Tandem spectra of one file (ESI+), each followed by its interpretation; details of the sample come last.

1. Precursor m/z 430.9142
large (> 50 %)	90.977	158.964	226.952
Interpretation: Probably not a sample metabolite as such: salt cluster ion, C6H6O12Na7+. Elutes at 11.9 min.

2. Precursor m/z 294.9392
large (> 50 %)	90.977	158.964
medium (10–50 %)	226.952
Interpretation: Likely inorganic or metal-containing ion. Elutes at 11.9 min.

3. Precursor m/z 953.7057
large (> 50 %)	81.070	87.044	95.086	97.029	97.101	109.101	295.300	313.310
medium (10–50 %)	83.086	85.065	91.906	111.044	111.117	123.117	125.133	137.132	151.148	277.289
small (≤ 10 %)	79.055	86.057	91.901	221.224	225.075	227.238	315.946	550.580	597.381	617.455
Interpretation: Fragments with one fitting formula: 151.148 C11H19+, 137.132 C10H17+, 125.133 C9H17+, 123.117 C9H15+, 111.117 C8H15+, 111.044 C6H7O2+, 109.101 C8H13+, 97.101 C7H13+, 97.029 C5H5O2+, 95.086 C7H11+, 87.044 C4H7O2+, 85.065 C5H9O+, 83.086 C6H11+, 81.070 C6H9+, 79.055 C6H7+. Elutes at 12.0 min.

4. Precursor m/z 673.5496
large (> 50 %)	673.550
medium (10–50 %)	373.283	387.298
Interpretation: Tentatively CCCCCC=CCCCCCCCC(=O)OC(CCCCCCCCCC)CCCCCCCC(=O)NC(CCCN)C(=O)O or a related isomer (C39H74N2O5, [M+Na]+). Class: Carboxylic acids and derivatives. This ion alone may not settle the call. Elutes at 12.0 min.
Assigned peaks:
- 373.283 = C21H38N2NaO2+
- 387.298 = C22H40N2NaO2+
- 673.550 = C39H74N2NaO5+ (precursor)

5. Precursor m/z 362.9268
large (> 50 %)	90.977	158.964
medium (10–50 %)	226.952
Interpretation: Likely inorganic or metal-containing ion. Elutes at 12.1 min.

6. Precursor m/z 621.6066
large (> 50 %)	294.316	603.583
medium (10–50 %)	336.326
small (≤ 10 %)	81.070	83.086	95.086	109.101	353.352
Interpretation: Fragments with one fitting formula: 109.101 C8H13+, 95.086 C7H11+, 83.086 C6H11+, 81.070 C6H9+. Elutes at 12.1 min.

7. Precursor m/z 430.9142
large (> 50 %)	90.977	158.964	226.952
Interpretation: Probably not a sample metabolite as such: salt cluster ion, C6H6O12Na7+. Elutes at 12.1 min.

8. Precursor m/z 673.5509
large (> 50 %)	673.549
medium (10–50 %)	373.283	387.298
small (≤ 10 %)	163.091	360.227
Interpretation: Tentatively CCCCCC=CCCCCCCCC(=O)OC(CCCCCCCCCC)CCCCCCCC(=O)NC(CCCN)C(=O)O or a related isomer (C39H74N2O5, [M+Na]+). Class: Carboxylic acids and derivatives. This ion alone may not settle the call. Elutes at 12.1 min.
Assigned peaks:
- 373.283 = C21H38N2NaO2+
- 387.298 = C22H40N2NaO2+
- 673.549 = C39H74N2NaO5+ (precursor)

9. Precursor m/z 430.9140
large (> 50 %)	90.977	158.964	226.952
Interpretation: Probably not a sample metabolite as such: salt cluster ion, C6H6O12Na7+. Elutes at 12.2 min.

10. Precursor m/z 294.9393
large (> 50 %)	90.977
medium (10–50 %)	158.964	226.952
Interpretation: Likely inorganic or metal-containing ion. Elutes at 12.3 min.

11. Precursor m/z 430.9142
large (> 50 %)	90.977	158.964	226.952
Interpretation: Probably not a sample metabolite as such: salt cluster ion, C6H6O12Na7+. Elutes at 12.3 min.

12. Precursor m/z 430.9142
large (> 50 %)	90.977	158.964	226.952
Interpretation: Probably not a sample metabolite as such: salt cluster ion, C6H6O12Na7+. Elutes at 12.3 min.

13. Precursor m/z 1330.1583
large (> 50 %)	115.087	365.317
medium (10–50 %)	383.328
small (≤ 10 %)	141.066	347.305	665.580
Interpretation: Tentatively CCCCCC=CCCCCCCCC(=O)OC(CCCCCCCCCCC)CCCCCCCC(=O)NC(CCCN)C(=O)O or a related isomer (C40H76N2O5, [2M+H]+). This ion alone may not settle the call. Elutes at 12.4 min.
Assigned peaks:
- 115.087 = C5H11N2O+
- 141.066 = C6H9N2O2+
- 347.305 = C22H39N2O+
- 365.317 = C22H41N2O2+
- 383.328 = C22H43N2O3+

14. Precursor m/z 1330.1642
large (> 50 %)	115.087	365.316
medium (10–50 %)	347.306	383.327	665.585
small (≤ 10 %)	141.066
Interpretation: Tentatively CCCCCC=CCCCCCCCC(=O)OC(CCCCCCCCCCC)CCCCCCCC(=O)NC(CCCN)C(=O)O or a related isomer (C40H76N2O5, [2M+H]+). Class: Carboxylic acids and derivatives. This ion alone may not settle the call. Elutes at 12.4 min.
Assigned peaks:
- 115.087 = C5H11N2O+
- 141.066 = C6H9N2O2+
- 347.306 = C22H39N2O+
- 365.316 = C22H41N2O2+
- 383.327 = C22H43N2O3+

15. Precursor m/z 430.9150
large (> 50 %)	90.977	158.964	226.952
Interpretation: Probably not a sample metabolite as such: salt cluster ion, C6H6O12Na7+. Elutes at 12.4 min.

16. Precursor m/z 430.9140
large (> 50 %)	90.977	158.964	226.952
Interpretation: Probably not a sample metabolite as such: salt cluster ion, C6H6O12Na7+. Elutes at 12.5 min.

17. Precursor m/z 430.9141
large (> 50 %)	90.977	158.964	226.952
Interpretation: Probably not a sample metabolite as such: salt cluster ion, C6H6O12Na7+. Elutes at 12.6 min.

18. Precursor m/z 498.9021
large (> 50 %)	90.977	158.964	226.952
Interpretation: Probably not a sample metabolite as such: salt cluster ion, C7H3O10F6Na6+. Elutes at 12.7 min.

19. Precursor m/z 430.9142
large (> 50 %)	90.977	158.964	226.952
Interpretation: Probably not a sample metabolite as such: salt cluster ion, C6H6O12Na7+. Elutes at 12.7 min.

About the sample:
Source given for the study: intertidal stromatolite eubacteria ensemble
MS platform: Q Exactive
Preparation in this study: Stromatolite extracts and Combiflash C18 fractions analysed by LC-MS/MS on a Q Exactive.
Run details: setting: intertidal pool
Study: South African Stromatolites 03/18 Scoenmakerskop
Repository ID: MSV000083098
